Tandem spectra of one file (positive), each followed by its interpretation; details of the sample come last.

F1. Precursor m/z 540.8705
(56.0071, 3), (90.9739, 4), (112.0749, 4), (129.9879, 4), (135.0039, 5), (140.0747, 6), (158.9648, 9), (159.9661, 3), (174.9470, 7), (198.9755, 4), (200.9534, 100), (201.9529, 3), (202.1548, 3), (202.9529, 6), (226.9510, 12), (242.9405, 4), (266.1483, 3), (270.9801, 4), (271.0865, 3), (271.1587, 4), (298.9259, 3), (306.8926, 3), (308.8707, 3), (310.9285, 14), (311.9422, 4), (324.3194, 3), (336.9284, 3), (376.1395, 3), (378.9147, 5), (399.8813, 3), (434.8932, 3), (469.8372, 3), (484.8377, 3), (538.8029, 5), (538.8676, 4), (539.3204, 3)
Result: Likely inorganic or metal-containing ion. Elutes at 789 s.

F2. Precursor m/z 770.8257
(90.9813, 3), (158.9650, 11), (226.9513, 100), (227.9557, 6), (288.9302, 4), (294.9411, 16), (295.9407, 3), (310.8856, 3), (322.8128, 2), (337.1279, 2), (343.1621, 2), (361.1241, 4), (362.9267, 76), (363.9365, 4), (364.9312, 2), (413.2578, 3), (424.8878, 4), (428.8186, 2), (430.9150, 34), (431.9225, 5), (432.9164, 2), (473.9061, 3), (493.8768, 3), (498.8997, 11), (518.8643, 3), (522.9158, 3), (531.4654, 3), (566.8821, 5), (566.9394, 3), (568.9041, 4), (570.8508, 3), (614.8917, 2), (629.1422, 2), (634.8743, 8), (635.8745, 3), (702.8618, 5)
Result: Likely salt cluster ion: C8H13O23S2Na10+. Elutes at 790 s.

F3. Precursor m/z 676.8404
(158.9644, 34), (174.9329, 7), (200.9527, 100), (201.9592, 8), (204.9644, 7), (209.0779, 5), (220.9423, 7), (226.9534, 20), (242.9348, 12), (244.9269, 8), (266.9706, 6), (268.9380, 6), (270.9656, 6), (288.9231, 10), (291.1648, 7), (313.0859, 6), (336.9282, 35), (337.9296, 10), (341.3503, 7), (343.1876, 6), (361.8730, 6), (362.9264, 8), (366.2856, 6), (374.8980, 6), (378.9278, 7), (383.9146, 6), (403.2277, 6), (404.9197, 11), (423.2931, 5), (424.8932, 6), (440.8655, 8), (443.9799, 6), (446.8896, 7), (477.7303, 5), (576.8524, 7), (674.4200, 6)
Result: Likely inorganic or metal-containing ion. Elutes at 792 s.

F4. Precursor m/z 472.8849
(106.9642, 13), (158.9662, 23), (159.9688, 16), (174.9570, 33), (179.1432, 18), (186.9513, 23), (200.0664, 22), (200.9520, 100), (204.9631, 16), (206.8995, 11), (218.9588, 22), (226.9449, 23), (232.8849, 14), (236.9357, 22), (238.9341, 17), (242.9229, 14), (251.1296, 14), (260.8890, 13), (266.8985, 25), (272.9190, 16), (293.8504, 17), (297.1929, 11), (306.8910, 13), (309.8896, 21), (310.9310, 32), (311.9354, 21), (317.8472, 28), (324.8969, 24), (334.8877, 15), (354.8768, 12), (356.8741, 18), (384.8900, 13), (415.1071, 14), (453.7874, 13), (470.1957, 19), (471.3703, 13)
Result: Likely inorganic or metal-containing ion. Elutes at 792 s.

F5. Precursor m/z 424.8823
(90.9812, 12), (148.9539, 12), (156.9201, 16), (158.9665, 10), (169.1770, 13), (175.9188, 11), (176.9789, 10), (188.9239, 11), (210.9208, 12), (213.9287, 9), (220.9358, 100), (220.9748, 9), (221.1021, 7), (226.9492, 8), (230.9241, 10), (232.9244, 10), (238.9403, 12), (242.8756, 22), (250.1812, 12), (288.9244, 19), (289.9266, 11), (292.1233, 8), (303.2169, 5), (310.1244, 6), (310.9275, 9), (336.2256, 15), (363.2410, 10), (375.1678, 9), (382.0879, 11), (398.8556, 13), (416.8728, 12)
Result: Likely inorganic or metal-containing ion. Elutes at 792 s.

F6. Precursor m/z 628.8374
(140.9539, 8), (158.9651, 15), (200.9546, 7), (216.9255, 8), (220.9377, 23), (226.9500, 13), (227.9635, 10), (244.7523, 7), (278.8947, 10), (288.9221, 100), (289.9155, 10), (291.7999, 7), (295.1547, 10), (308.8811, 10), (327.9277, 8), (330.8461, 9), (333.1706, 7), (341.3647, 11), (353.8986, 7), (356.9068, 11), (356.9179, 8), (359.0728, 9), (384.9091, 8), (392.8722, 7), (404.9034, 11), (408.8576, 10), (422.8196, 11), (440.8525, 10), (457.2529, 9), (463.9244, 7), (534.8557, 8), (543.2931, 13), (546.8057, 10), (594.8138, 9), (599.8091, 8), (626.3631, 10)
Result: Likely inorganic or metal-containing ion. Elutes at 793 s.

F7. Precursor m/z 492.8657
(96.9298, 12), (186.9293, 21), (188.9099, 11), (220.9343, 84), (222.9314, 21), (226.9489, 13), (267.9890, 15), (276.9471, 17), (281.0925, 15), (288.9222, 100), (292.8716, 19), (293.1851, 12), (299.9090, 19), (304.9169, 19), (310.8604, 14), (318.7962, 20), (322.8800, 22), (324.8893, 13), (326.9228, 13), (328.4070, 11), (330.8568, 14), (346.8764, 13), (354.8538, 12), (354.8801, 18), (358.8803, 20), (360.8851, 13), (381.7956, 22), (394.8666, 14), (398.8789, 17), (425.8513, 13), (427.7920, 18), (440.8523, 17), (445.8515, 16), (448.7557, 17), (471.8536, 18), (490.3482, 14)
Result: Likely inorganic or metal-containing ion. Elutes at 795 s.

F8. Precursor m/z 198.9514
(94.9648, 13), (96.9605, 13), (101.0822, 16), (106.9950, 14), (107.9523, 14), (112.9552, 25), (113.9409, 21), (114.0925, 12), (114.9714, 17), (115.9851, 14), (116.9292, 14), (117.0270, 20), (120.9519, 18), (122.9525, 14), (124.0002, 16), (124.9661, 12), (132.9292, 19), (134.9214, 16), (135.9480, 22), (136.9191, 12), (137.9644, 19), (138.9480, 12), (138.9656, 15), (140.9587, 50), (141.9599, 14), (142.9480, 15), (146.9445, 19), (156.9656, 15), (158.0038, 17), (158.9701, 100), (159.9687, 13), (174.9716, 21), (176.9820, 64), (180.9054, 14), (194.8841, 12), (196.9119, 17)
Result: Likely inorganic or metal-containing ion. Elutes at 806 s.

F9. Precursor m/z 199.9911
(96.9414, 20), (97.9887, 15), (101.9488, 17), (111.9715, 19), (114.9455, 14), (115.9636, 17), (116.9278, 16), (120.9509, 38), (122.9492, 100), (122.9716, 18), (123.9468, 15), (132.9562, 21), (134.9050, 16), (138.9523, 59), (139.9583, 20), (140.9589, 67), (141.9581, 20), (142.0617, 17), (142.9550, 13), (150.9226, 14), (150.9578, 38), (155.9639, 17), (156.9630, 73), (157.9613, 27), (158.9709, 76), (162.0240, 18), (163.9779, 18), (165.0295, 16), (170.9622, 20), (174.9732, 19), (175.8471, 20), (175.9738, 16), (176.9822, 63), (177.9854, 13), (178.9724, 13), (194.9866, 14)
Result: Likely inorganic or metal-containing ion. Elutes at 815 s.

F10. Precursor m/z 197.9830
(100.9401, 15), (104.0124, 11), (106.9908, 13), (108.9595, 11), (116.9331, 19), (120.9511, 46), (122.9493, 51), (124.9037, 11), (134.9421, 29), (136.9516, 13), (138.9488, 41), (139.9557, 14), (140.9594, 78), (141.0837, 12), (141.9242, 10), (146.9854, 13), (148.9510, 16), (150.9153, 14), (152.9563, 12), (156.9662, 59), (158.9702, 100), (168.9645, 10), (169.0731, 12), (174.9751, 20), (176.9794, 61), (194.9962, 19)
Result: Likely inorganic or metal-containing ion. Elutes at 818 s.

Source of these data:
Source: Porites compressa
Instrument: maXis
Method: maXis
Health: bleached
Material: coral
Data set: Coral Workshop Data Hawaii Institute of Marine Biology
